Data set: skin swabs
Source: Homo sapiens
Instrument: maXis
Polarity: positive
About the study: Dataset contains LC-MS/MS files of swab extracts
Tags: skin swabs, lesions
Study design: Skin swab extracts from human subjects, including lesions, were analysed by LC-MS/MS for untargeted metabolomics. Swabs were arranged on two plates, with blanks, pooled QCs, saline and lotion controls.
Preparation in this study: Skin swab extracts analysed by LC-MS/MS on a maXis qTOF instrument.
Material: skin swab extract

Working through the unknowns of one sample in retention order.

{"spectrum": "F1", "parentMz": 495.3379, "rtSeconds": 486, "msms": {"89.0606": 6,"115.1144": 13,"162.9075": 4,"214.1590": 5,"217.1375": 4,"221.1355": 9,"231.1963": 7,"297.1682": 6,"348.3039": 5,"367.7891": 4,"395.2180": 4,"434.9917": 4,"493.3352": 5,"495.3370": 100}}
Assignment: Low-mass fragments fit 89.0606 C4H9O2+. Commonly read as 89.0606 (polyethylene glycol unit), though other structures fit.

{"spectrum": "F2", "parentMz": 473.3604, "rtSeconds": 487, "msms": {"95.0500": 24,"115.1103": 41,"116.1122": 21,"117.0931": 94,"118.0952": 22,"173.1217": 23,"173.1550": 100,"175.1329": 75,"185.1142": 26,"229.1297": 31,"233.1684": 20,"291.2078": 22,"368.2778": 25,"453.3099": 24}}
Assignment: Tentative composition C30H49O4+. A better scan would help confirm this. Much of the strong signal is not assigned to this ion.

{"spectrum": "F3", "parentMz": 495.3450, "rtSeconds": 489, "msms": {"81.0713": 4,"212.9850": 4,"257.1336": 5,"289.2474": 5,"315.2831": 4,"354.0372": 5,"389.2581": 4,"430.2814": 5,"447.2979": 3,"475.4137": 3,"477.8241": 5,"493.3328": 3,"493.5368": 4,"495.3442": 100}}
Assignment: Tentative composition C30H48NaO4+. Another ion of the same compound would help confirm this.

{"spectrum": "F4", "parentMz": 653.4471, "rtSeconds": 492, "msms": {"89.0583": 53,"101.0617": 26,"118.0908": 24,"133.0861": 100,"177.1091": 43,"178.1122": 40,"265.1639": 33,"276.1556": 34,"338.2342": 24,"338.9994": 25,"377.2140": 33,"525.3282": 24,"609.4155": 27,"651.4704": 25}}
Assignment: Tentative composition C33H65O12+.

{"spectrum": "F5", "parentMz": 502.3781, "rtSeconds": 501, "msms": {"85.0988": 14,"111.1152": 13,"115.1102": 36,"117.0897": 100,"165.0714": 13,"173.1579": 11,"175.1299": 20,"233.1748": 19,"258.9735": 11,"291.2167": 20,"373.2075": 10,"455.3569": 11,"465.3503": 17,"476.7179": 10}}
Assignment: Low-mass fragments fit 111.1152 C8H15+.

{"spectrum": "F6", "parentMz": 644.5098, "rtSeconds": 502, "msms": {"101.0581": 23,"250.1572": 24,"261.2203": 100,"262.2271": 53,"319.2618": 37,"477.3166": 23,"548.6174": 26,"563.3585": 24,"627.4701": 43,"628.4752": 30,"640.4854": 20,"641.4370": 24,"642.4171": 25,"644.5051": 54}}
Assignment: Candidate ion formulas, none certain: C36H70NO8+ 0.21.

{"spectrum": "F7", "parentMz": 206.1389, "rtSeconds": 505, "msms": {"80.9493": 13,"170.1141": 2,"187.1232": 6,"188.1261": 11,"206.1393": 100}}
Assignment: Tentative composition C9H20NO4+.

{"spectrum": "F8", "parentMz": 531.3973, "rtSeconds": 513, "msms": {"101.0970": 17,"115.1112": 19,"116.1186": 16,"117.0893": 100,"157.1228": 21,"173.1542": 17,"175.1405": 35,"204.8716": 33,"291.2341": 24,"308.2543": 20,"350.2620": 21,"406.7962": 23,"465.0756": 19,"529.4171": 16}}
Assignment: Low-mass fragments fit 116.1186 C5H14N3+.

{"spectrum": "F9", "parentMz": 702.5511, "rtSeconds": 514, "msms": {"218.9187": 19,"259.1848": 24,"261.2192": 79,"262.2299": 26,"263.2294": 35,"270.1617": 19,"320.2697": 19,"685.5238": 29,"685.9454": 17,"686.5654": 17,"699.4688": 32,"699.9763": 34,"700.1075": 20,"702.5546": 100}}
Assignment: Mass differences fit NH3 to 685.5238.

{"spectrum": "F10", "parentMz": 537.5314, "rtSeconds": 527, "msms": {"175.0153": 7,"232.9265": 8,"273.7994": 12,"274.8001": 7,"281.2949": [26, "C18H37N2+"],"282.2783": [100, "C18H36NO+"],"285.2173": 7,"299.3058": [11, "C18H39N2O+"],"318.8056": 11,"319.7930": 9,"357.2191": 7,"363.7967": 7,"489.7969": 10,"537.5313": [50, "C34H69N2O2+ (precursor)"]}}
Assignment: Tentatively N-[2-(hexadecanoylamino)ethyl]hexadecanamide, CCCCCCCCCCCCCCCC(=O)NCCNC(=O)CCCCCCCCCCCCCCC or a related isomer (C34H68N2O2, [M+H]+). Class: Fatty Acyls. A better scan would help confirm this.
Chance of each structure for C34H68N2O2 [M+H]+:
N-[2-(hexadecanoylamino)ethyl]hexadecanamide, CCCCCCCCCCCCCCCC(=O)NCCNC(=O)CCCCCCCCCCCCCCC (0.63)
something else (0.37)

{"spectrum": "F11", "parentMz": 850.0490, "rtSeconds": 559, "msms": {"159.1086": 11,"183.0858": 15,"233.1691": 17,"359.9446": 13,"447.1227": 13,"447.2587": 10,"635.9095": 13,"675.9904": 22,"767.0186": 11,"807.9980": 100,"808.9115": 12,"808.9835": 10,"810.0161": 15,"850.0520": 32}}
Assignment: Mass differences fit C3H6 to 807.9980.

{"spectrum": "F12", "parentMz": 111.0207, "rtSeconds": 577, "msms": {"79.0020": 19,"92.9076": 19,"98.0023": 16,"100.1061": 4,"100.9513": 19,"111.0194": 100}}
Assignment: Tentative composition C2H8O3P+.

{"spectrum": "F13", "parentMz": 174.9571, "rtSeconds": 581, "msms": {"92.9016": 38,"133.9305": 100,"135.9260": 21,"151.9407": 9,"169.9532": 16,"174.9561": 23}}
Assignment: Reads as inorganic or metal-containing ion.

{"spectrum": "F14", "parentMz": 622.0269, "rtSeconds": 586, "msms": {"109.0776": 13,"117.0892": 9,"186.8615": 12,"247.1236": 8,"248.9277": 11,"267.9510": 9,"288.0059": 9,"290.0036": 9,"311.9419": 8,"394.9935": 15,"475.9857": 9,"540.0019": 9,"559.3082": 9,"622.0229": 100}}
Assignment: Low-mass fragments fit 109.0776 C6H9N2+.

{"spectrum": "F15", "parentMz": 547.3981, "rtSeconds": 595, "msms": {"113.1341": [31, "C8H17+"],"193.0126": [57, "C9H5O5+"],"194.0132": 8,"253.8925": 7,"279.1002": 8,"288.9647": 7,"305.1379": [100, "C17H21O5+"],"306.1448": 18,"308.1442": 7,"323.1470": [10, "C17H23O6+"],"338.9314": 8,"346.1607": 28,"518.7174": 9,"544.8922": 7}}
Assignment: Tentatively Tris(2-ethylhexyl)trimellitate, CCCCC(CC)COC(=O)c1ccc(C(=O)OCC(CC)CCCC)c(C(=O)OCC(CC)CCCC)c1 or a related isomer (C33H54O6, [M+H]+). Class: Benzene and substituted derivatives.
Chance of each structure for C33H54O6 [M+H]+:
Tris(2-ethylhexyl)trimellitate, CCCCC(CC)COC(=O)c1ccc(C(=O)OCC(CC)CCCC)c(C(=O)OCC(CC)CCCC)c1 (0.21)
trioctyl benzene-1,2,4-tricarboxylate, CCCCCCCCOC(=O)c1ccc(C(=O)OCCCCCCCC)c(C(=O)OCCCCCCCC)c1 (0.16)
something else (0.63)
